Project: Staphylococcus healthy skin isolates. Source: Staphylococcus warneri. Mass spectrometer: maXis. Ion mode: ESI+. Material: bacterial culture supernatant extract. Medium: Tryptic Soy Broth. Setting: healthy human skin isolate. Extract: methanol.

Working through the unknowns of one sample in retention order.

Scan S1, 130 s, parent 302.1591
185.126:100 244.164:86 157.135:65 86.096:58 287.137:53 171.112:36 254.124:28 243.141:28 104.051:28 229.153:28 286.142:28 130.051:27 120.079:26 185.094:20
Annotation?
Low-mass fragments fit 86.096 C5H12N+. Often a marker: 86.096 (leucine or isoleucine immonium); isomers are possible. No confident formula. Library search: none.

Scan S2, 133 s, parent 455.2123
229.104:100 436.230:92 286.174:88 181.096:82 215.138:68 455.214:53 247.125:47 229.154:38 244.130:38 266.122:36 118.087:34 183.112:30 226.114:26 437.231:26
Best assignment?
C20H31N4O8+; most likely C20H30N4O8 as [M+H]+. No structure assigned. This scan alone may not settle the call. Estimated probability 0.86.
Candidates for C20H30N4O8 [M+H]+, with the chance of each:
  CC(C)C(NC(=O)C1CCCN1C(=O)C(CCC(=O)O)NC(=O)C1CCC(=O)N1)C(=O)O (in silico) 0.13
  not listed 0.87
Fragment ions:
  118.087 = C5H12NO2+
  181.096 = C9H13N2O2+
  183.112 = C9H15N2O2+
  215.138 = C10H19N2O3+
  229.104 = C6H17N2O7+
  229.154 = C11H21N2O3+
  244.130 = C10H18N3O4+
  247.125 = C17H15N2+
  266.122 = C10H20NO7+
  286.174 = C13H24N3O4+
  455.214 = precursor

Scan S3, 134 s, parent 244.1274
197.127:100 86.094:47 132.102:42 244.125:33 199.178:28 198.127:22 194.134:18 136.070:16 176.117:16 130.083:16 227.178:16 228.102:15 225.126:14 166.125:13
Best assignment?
Best ion formula, uncertain: C10H18N3O4+. This scan alone may not settle the call.

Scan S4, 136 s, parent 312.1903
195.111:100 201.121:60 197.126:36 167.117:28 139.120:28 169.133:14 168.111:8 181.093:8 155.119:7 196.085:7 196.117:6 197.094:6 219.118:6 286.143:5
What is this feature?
Formula candidates: C15H26N3O4+, score 0.69. The first would be C15H25N3O4 as [M+H]+. Under C15H26N3O4+: main product ions: 201.121 C9H17N2O3+, 197.126 C10H17N2O2+, 195.111 C10H15N2O2+, 169.133 C9H17N2O+, 167.117 C9H15N2O+, 155.119 C8H15N2O+. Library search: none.

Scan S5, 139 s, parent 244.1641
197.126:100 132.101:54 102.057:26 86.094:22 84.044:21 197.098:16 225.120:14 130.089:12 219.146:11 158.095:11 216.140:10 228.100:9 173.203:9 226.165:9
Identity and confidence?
Formula candidates: C11H22N3O3+, score 0.09. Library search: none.

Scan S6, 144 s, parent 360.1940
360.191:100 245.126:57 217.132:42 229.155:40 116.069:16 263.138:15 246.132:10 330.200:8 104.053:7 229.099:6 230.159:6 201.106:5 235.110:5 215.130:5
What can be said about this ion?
Tentatively Pro-Phe-Pro, O=C(NC(Cc1ccccc1)C(=O)N1CCCC1C(=O)O)C1CCCN1 or a related isomer (C19H25N3O4, [M+H]+). Class: Polypeptides. This scan alone may not settle the call. Estimated probability 0.64.
Candidates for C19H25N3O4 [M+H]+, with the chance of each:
  Pro-Phe-Pro, O=C(NC(Cc1ccccc1)C(=O)N1CCCC1C(=O)O)C1CCCN1 0.64
  Phe-Pro-Pro, NC(Cc1ccccc1)C(=O)N1CCCC1C(=O)N1CCCC1C(=O)O 0.07
  not listed 0.29
Fragment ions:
  116.069 = C5H10NO2+
  217.132 = C13H17N2O+
  229.155 = C11H21N2O3+
  235.110 = C17H15O+
  245.126 = C14H17N2O2+
  263.138 = C14H19N2O3+
  360.191 = precursor

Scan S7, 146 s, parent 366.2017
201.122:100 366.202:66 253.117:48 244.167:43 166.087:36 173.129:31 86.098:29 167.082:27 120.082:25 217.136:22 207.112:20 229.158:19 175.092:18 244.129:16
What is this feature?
Best ion formula, uncertain: C18H28N3O5+. Estimated probability 0.59.
Candidates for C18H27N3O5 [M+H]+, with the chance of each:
  Leu-Ser-Phe, CC(C)CC(N)C(=O)NC(CO)C(=O)NC(Cc1ccccc1)C(=O)O 0.15
  Ser-Leu-Phe, CC(C)CC(NC(=O)C(N)CO)C(=O)NC(Cc1ccccc1)C(=O)O 0.10
  Ser-Ile-Phe, CCC(C)C(NC(=O)C(N)CO)C(=O)NC(Cc1ccccc1)C(=O)O 0.07
  Ile-Ser-Phe, CCC(C)C(N)C(=O)NC(CO)C(=O)NC(Cc1ccccc1)C(=O)O 0.05
  CC(C)CC(NC(=O)C(O)CN)C(=O)NC(Cc1ccccc1)C(=O)O 0.04
  not listed 0.59
Fragment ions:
  86.098 = C5H12N+
  120.082 = C8H10N+
  166.087 = C9H12NO2+
  167.082 = C8H11N2O2+
  173.129 = C8H17N2O2+
  201.122 = C9H17N2O3+
  207.112 = C11H15N2O2+
  229.158 = C16H21O+
  244.129 = C10H18N3O4+
  253.117 = C12H17N2O4+
  366.202 = precursor

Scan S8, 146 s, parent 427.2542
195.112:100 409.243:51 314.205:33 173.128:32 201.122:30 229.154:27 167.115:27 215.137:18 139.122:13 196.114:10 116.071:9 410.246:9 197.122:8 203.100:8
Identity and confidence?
Best ion formula, uncertain: C20H35N4O6+. This scan alone may not settle the call. Estimated probability 0.71.
Fragment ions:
  116.071 = C5H10NO2+
  139.122 = C8H15N2+
  167.115 = C4H15N4O3+
  173.128 = C8H17N2O2+
  195.112 = C10H15N2O2+
  197.122 = C5H17N4O4+
  201.122 = C9H17N2O3+
  215.137 = C10H19N2O3+
  229.154 = C11H21N2O3+
  314.205 = C15H28N3O4+
  409.243 = C20H33N4O5+

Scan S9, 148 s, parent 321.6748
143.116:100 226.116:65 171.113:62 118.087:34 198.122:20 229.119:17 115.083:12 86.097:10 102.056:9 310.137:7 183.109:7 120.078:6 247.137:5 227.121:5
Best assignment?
Low-mass fragments fit 118.087 C5H12NO2+, 102.056 C4H8NO2+, 86.097 C5H12N+. No confident formula. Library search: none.

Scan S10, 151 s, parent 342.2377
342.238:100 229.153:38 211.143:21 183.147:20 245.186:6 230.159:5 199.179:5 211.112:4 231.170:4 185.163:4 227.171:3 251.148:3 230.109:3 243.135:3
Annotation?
Likely diprotin A, CCC(C)C(N)C(=O)N1CCCC1C(=O)NC(C(=O)O)C(C)CC or a close isomer (C17H31N3O4, [M+H]+). Estimated probability 0.75.
Candidates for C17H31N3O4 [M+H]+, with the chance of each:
  diprotin A, CCC(C)C(N)C(=O)N1CCCC1C(=O)NC(C(=O)O)C(C)CC 0.36
  Leu-Pro-Ile, CCC(C)C(NC(=O)C1CCCN1C(=O)C(N)CC(C)C)C(=O)O 0.13
  CCC(C)C(NC(=O)C1CCCN1C(=O)C(N)C(C)(C)C)C(=O)O 0.04
  Ile-Pro-Leu, CCC(C)C(N)C(=O)N1CCCC1C(=O)NC(CC(C)C)C(=O)O 0.03
  not listed 0.44
Fragment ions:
  185.163 = C10H21N2O+
  199.179 = C11H23N2O+
  211.143 = C11H19N2O2+
  229.153 = C11H21N2O3+
  231.170 = C11H23N2O3+
  243.135 = C11H19N2O4+
  245.186 = C12H25N2O3+
  342.238 = precursor

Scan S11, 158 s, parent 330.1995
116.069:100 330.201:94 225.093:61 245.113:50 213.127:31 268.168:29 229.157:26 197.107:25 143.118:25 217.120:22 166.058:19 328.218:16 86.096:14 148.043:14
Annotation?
Best ion formula, uncertain: C15H28N3O5+. This scan alone may not settle the call. Estimated probability 0.71.
Fragment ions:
  86.096 = C5H12N+
  116.069 = C5H10NO2+
  143.118 = C7H15N2O+
  197.107 = C13H13N2+
  245.113 = C10H17N2O5+
  268.168 = C13H22N3O3+
  330.201 = precursor

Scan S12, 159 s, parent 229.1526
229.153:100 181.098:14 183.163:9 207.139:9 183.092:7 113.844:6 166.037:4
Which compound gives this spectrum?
Composition C11H21N2O3+; not identified further. This scan alone may not settle the call.

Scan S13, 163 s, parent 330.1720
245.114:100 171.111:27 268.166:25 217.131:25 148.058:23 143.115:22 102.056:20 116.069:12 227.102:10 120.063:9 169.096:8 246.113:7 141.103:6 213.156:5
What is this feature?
Low-mass fragments fit 116.069 C5H10NO2+, 102.056 C4H8NO2+. No confident formula. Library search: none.

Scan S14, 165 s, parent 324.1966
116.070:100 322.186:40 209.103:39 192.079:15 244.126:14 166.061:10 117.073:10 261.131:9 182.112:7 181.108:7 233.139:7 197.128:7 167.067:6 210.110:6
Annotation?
Low-mass fragments fit 116.070 C5H10NO2+. No confident formula. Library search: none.

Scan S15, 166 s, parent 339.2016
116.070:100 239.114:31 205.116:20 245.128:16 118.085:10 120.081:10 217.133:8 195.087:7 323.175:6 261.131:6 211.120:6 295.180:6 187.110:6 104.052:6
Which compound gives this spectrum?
Best ion formula, uncertain: C16H27N4O4+. Estimated probability 0.77.
Fragment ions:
  116.070 = C5H10NO2+
  118.085 = C5H12NO2+
  120.081 = C8H10N+
  195.087 = C8H11N4O2+
  205.116 = C8H17N2O4+
  217.133 = C13H17N2O+
  239.114 = C10H15N4O3+
  245.128 = C14H17N2O2+

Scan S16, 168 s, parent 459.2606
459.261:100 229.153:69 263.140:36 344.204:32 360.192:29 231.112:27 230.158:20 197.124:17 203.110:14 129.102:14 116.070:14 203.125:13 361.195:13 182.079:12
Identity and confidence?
C24H35N4O5+; most likely C24H34N4O5 as [M+H]+. No structure assigned. This scan alone may not settle the call. Estimated probability 0.73.
Fragment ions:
  116.070 = C5H10NO2+
  129.102 = C6H13N2O+
  197.124 = C5H17N4O4+
  229.153 = C11H21N2O3+
  231.112 = C13H15N2O2+
  360.192 = C19H26N3O4+
  459.261 = precursor

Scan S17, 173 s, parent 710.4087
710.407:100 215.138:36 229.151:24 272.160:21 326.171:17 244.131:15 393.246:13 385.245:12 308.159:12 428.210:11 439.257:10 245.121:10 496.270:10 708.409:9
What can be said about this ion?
No confident formula. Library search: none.

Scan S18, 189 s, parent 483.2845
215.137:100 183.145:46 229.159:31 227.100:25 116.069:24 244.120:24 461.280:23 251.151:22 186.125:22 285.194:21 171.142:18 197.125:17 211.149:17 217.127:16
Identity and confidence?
Low-mass fragments fit 116.069 C5H10NO2+. No confident formula. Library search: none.

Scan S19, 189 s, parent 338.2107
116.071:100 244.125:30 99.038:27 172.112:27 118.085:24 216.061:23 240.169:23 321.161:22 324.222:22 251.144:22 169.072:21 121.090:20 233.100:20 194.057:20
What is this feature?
Low-mass fragments fit 118.085 C5H12NO2+, 116.071 C5H10NO2+. No confident formula. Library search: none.

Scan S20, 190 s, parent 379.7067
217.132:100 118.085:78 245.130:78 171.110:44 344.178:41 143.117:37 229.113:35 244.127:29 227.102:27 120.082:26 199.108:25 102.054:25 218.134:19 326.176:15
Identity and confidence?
Low-mass fragments fit 118.085 C5H12NO2+, 102.054 C4H8NO2+. No confident formula. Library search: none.

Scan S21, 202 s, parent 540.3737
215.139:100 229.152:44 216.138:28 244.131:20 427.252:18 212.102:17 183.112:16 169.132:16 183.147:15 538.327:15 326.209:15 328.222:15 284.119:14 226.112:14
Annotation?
Best ion formula, uncertain: C27H50N5O6+. Estimated probability 0.56.
Fragment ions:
  169.132 = C9H17N2O+
  183.112 = C9H15N2O2+
  212.102 = C9H14N3O3+
  215.139 = C10H19N2O3+
  216.138 = C14H18NO+
  226.112 = C5H16N5O5+
  229.152 = C11H21N2O3+
  284.119 = C19H14N3+
  326.209 = C16H28N3O4+
  427.252 = C20H35N4O6+

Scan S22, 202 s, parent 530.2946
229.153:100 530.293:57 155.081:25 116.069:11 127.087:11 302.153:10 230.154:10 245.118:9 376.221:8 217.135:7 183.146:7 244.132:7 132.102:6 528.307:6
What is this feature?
Tentatively CCC(C)C(NC(=O)C1CCCN1C(=O)C(Cc1ccccc1)NC(=O)C1CCCN1C(=O)CN)C(=O)O or a related isomer (C27H39N5O6, [M+H]+). This scan alone may not settle the call. Estimated probability 0.52.
Candidates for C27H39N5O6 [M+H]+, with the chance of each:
  CCC(C)C(NC(=O)C1CCCN1C(=O)C(Cc1ccccc1)NC(=O)C1CCCN1C(=O)CN)C(=O)O 0.40
  CC(C)CC(NC(=O)C1CCCN1C(=O)C(Cc1ccccc1)NC(=O)C1CCCN1C(=O)CN)C(=O)O 0.13
  not listed 0.47
Fragment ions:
  127.087 = C6H11N2O+
  132.102 = C6H14NO2+
  155.081 = C7H11N2O2+
  217.135 = C13H17N2O+
  229.153 = C11H21N2O3+
  244.132 = C15H18NO2+
  245.118 = C15H17O3+
  302.153 = C16H20N3O3+
  530.293 = precursor

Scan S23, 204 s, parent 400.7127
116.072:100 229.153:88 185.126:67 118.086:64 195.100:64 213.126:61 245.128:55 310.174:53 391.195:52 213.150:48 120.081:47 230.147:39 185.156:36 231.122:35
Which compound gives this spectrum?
Low-mass fragments fit 118.086 C5H12NO2+. No confident formula. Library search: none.

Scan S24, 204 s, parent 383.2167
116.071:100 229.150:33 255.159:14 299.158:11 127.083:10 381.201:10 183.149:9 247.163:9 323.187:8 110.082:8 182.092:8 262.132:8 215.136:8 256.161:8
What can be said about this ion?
Low-mass fragments fit 116.071 C5H10NO2+. No confident formula. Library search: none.

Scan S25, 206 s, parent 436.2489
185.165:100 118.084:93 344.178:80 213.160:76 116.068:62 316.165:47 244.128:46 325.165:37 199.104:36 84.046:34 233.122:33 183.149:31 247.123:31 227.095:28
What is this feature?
Low-mass fragments fit 118.084 C5H12NO2+. No confident formula. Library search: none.

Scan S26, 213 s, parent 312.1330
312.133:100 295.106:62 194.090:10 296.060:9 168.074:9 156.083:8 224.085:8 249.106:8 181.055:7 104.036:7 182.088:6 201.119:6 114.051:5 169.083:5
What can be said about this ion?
Best ion formula, uncertain: C17H18N3O3+. Estimated probability 0.68.
Fragment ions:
  104.036 = C3H6NO3+
  194.090 = C9H12N3O2+
  295.106 = C17H15N2O3+
  312.133 = precursor

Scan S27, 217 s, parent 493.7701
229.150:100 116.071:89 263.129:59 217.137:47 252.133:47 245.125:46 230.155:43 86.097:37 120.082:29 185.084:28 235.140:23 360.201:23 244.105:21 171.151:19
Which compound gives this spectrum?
Low-mass fragments fit 171.151 C9H19N2O+, 116.071 C5H10NO2+, 86.097 C5H12N+. No confident formula. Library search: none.

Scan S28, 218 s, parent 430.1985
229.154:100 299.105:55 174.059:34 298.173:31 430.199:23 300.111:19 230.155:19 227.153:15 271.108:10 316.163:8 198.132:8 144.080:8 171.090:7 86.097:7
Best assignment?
Low-mass fragments fit 86.097 C5H12N+. No confident formula. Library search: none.

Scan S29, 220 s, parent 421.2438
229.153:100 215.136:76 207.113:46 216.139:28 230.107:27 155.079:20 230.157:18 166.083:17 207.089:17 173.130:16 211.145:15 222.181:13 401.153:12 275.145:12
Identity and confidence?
C21H33N4O5+; most likely C21H32N4O5 as [M+H]+. No structure assigned. Class: Carboxylic acids and derivatives. This scan alone may not settle the call. Estimated probability 0.76.
Fragment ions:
  166.083 = C4H12N3O4+
  173.130 = C8H17N2O2+
  207.113 = C11H15N2O2+
  211.145 = C11H19N2O2+
  222.181 = C9H24N3O3+
  229.153 = C11H21N2O3+
